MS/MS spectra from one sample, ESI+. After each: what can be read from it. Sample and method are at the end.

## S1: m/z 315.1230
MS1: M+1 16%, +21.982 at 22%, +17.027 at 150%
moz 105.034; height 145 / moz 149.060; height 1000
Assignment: Tentatively Diethylene glycol dibenzoate, O=C(OCCOCCOC(=O)c1ccccc1)c1ccccc1 (C18H18O5, [M+H]+). (p = 0.60). Retention 56 s. Energy setting: 30.
Assigned peaks: 105.034 C7H5O+; 149.060 C9H9O2+
Candidates for C18H18O5 [M+H]+, with the chance of each: Diethylene glycol dibenzoate, O=C(OCCOCCOC(=O)c1ccccc1)c1ccccc1 (60%); none of these (40%)

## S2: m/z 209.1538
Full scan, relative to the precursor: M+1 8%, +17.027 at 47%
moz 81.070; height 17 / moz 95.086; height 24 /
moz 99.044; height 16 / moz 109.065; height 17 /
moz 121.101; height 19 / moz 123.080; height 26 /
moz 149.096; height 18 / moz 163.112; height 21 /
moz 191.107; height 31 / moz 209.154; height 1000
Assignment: The ion is C13H21O2+. (p = 1.00). Retention 60 s. Energy setting: 30.
Assigned peaks: 81.070 C6H9+; 95.086 C7H11+; 99.044 C5H7O2+; 109.065 C7H9O+; 121.101 C9H13+; 123.080 C8H11O+; 149.096 C10H13O+; 163.112 C11H15O+; 209.154 C13H21O2+ (precursor)

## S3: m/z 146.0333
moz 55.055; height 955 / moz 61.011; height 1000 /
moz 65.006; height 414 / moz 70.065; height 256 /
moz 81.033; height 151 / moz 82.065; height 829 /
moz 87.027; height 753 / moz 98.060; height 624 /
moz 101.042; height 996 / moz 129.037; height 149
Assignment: Fragments with one fitting formula: 81.033 C5H5O+. No formula scored well. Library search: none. The spectrum may be mixed. Retention 74 s. Energy setting: 30.

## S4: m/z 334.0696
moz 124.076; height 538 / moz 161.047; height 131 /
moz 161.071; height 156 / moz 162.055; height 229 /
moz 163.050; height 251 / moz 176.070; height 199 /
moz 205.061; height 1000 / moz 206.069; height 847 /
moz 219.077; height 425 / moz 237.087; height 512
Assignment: Fragments with one fitting formula: 124.076 C7H10NO+. No formula scored well. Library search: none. Retention 75 s. Energy setting: 30.

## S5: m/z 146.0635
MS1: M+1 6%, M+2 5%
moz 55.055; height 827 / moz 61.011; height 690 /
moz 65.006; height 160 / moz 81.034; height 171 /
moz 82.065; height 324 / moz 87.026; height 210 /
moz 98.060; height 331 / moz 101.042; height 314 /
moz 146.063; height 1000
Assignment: Tentatively 5-methylsulfinylpentyl nitrile, C[S+]([O-])CCCCC#N or a related isomer (C6H11NOS, [M+H]+). Class: Sulfoxides. (p = 0.51). Retention 76 s. Energy setting: 30.
Assigned peaks: 55.055 C4H7+; 61.011 C2H5S+; 65.006 CH5OS+; 81.034 C5H5O+; 82.065 C5H8N+; 87.026 C4H7S+; 98.060 C5H8NO+; 101.042 C5H9S+; 146.063 C6H12NOS+ (precursor)
Candidates for C6H11NOS [M+H]+, with the chance of each: 5-methylsulfinylpentyl nitrile, C[S+]([O-])CCCCC#N (30%); none of these (70%)

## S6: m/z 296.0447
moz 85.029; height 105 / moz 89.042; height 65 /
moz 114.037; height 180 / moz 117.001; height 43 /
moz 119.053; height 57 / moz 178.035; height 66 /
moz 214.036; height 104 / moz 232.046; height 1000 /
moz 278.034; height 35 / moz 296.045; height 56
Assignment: Likely formula C10H17NO3S3 ([M+H]+, ion C10H18NO3S3+). (p = 0.87). Retention 116 s. Energy setting: 30.
Assigned peaks: 85.029 C4H5O2+; 89.042 C4H9S+; 114.037 C5H8NS+; 117.001 C4H5O2S+; 119.053 C5H11OS+; 178.035 C6H12NOS2+; 214.036 C9H12NOS2+; 232.046 C9H14NO2S2+; 296.045 C10H18NO3S3+ (precursor)

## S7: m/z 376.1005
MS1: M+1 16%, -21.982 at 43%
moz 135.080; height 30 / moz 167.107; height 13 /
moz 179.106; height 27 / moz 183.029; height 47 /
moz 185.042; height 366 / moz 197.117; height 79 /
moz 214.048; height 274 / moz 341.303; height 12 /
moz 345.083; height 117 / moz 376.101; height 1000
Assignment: Precursor loses C6H10O5 to 214.048. Formula candidates: C16H19NNaO8+ 0.62. Top candidate: [M+Na]+ of C16H19NO8. Under C16H19NNaO8+: fragment formulas: 214.048 C10H9NNaO3+, 197.117 C11H17O3+, 185.042 C6H10NaO5+, 183.029 C8H7O5+, 179.106 C11H15O2+, 135.080 C9H11O+. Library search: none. Retention 124 s. Energy setting: 30.

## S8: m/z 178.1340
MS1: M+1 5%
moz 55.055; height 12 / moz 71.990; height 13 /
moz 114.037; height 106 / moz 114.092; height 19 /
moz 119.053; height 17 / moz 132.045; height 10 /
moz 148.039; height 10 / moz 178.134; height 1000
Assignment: Fragments with one fitting formula: 55.055 C4H7+. No formula scored well. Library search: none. Retention 151 s. Energy setting: 30.

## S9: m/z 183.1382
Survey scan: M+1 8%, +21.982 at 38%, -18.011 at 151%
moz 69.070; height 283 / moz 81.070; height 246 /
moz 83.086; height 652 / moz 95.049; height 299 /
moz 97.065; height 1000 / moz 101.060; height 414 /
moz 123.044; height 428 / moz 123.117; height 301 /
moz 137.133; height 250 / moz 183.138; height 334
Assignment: Likely formula C11H18O2 ([M+H]+, ion C11H19O2+). (p = 0.82). Retention 156 s. Energy setting: 30.
Assigned peaks: 69.070 C5H9+; 81.070 C6H9+; 83.086 C6H11+; 95.049 C6H7O+; 97.065 C6H9O+; 101.060 C5H9O2+; 123.117 C9H15+; 137.133 C10H17+; 183.138 C11H19O2+ (precursor)

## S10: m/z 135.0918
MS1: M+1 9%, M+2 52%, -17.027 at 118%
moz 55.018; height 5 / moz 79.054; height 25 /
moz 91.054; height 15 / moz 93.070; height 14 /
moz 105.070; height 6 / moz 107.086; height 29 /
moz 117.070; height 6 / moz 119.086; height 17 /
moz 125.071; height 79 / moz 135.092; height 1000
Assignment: Tentative composition C8H11N2+. Retention 160 s. Energy setting: 30.

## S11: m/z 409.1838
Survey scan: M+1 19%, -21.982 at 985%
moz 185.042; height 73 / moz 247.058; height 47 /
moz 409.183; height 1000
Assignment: Tentative composition C19H30NaO8+. (p = 0.67). Retention 175 s. Energy setting: 30.
Assigned peaks: 185.042 C6H10NaO5+; 247.058 C11H12NaO5+; 409.183 C19H30NaO8+ (precursor)

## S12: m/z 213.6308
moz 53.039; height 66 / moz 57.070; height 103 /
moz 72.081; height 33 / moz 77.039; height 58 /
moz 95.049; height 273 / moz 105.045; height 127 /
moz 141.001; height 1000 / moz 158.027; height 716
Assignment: No formula scored well. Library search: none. The spectrum may be mixed. Retention 184 s. Energy setting: 30.

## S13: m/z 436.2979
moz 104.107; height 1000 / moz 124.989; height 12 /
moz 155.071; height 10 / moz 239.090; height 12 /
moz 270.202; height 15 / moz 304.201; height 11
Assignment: Fragments with one fitting formula: 104.107 C5H14NO+. Formula candidates: C25H43NO3P+ 0.08. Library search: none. Retention 184 s. Energy setting: 30.

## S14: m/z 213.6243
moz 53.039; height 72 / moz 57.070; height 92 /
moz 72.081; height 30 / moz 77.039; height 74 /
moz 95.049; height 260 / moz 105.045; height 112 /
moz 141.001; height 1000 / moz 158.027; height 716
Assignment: No formula scored well. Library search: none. Retention 185 s. Energy setting: 30.

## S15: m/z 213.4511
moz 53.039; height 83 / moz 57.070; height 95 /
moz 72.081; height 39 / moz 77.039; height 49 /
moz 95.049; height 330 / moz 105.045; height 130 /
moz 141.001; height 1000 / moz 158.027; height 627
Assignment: No formula scored well. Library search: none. Retention 185 s. Energy setting: 30.

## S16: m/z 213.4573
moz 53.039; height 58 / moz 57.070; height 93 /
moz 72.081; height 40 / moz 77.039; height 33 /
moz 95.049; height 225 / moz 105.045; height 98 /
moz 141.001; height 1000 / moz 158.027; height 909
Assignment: No formula scored well. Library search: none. Retention 185 s. Energy setting: 30.

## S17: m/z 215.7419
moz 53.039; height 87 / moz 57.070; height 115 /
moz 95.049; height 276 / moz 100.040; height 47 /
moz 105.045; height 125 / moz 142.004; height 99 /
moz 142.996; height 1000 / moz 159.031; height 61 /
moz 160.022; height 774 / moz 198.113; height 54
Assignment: No formula scored well. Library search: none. Retention 187 s. Energy setting: 30.

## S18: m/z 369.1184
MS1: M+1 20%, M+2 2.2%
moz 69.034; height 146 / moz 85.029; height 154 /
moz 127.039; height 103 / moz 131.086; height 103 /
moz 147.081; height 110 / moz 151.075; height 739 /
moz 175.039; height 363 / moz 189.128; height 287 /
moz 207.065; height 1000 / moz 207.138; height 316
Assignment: Likely Sinapoylhexoside, COc1cc(C=CC(=O)OC2OC(CO)C(O)C(O)C2O)cc(OC)c1O or a close isomer (C17H22O10, [M+H-H2O]+). (p = 0.77). Retention 226 s. Energy setting: 30.
Assigned peaks: 69.034 C4H5O+; 85.029 C4H5O2+; 127.039 C6H7O3+; 131.086 C10H11+; 147.081 C10H11O+; 151.075 C9H11O2+; 175.039 C10H7O3+; 189.128 C13H17O+; 207.065 C11H11O4+; 207.138 C13H19O2+
Candidates for C17H22O10 [M+H-H2O]+, with the chance of each: Sinapic acid O-glucoside, COc1cc(C=CC(=O)O)cc(OC)c1OC1OC(CO)C(O)C(O)C1O (12%); Sinapoylhexoside, COc1cc(C=CC(=O)OC2OC(CO)C(O)C(O)C2O)cc(OC)c1O (3%); none of these (85%)

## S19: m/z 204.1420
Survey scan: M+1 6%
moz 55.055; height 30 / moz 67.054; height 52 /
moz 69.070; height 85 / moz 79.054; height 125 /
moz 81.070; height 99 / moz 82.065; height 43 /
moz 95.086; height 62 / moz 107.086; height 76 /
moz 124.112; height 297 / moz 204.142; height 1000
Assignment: Likely formula C10H21NOS ([M+H]+, ion C10H22NOS+). A better scan would help confirm this. (p = 0.77). Retention 292 s. Energy setting: 30.
Assigned peaks: 55.055 C4H7+; 67.054 C5H7+; 69.070 C5H9+; 79.054 C6H7+; 81.070 C6H9+; 82.065 C5H8N+; 95.086 C7H11+; 107.086 C8H11+; 124.112 C8H14N+; 204.142 C10H22NOS+ (precursor)

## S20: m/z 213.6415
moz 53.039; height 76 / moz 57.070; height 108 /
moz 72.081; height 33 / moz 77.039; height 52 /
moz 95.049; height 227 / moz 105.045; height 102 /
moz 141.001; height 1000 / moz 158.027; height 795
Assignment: No formula scored well. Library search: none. The spectrum may be mixed. Retention 301 s. Energy setting: 30.

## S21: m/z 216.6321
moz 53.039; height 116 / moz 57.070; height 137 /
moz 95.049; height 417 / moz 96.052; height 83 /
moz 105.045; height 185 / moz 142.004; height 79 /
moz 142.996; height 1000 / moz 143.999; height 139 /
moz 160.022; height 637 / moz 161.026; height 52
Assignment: No formula scored well. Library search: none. Retention 302 s. Energy setting: 30.

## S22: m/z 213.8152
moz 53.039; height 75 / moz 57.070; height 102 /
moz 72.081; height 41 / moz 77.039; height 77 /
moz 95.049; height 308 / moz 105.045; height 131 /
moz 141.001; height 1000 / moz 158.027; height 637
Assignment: No formula scored well. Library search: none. The spectrum may be mixed. Retention 303 s. Energy setting: 30.

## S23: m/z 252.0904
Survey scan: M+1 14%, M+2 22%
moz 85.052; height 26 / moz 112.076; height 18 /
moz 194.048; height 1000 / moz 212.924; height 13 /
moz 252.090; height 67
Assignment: Tentative composition C9H18NO5S+. (p = 0.52). Retention 315 s. Energy setting: 30.
Assigned peaks: 194.048 C6H12NO4S+; 252.090 C9H18NO5S+ (precursor)
Candidates for C9H17NO5S [M+H]+, with the chance of each: CC(=O)CC1COCCN1CCS(=O)(=O)O (in silico) (12%); none of these (88%)

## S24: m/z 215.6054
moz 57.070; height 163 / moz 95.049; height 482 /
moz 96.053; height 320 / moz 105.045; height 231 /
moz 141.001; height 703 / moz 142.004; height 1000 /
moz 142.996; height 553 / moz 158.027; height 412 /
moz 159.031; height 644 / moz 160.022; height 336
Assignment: No formula scored well. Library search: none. Retention 334 s. Energy setting: 30.

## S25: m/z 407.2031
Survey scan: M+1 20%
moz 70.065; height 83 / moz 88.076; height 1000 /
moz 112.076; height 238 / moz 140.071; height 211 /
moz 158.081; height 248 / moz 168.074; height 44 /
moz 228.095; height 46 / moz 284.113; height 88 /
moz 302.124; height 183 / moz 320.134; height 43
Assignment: Formula candidates: C17H31N2O9+ 0.61. Under C17H31N2O9+: fragments: 320.134 C13H22NO8+, 302.124 C13H20NO7+, 158.081 C7H12NO3+, 140.071 C7H10NO2+, 112.076 C6H10NO+, 88.076 C4H10NO+, 70.065 C4H8N+. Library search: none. Retention 336 s. Energy setting: 30.

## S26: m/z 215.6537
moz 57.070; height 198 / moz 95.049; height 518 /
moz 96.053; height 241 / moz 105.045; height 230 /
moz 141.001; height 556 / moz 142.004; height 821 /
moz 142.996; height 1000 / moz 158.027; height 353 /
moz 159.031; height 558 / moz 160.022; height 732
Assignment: No formula scored well. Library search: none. Retention 336 s. Energy setting: 30.

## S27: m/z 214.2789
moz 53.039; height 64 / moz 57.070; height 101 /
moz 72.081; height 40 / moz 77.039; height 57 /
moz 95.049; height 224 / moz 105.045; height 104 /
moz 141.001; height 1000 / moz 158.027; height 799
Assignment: No formula scored well. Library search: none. Retention 337 s. Energy setting: 30.

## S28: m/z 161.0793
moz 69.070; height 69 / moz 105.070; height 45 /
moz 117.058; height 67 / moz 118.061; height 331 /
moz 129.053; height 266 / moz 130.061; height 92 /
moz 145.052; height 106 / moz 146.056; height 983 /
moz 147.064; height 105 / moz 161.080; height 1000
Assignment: The ion is C10H10NO+. The selected precursor is its M+1 isotope peak. Retention 346 s. Energy setting: 30.

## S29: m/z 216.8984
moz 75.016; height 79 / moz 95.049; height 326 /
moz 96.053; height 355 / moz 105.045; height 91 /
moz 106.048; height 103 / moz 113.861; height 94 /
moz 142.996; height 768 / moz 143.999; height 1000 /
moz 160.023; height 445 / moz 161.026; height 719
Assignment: No formula scored well. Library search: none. Retention 374 s. Energy setting: 30.

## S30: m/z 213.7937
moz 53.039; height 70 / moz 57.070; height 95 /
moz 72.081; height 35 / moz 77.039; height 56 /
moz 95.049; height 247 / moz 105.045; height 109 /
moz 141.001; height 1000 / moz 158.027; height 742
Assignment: No formula scored well. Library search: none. Retention 375 s. Energy setting: 30.

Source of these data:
Source: Arabidopsis thaliana
Acquired on: Thermo Q Exactive HF hybrid Orbitrap
This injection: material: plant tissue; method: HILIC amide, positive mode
Project: Arabidopsis Nit1 knockout metabolomics
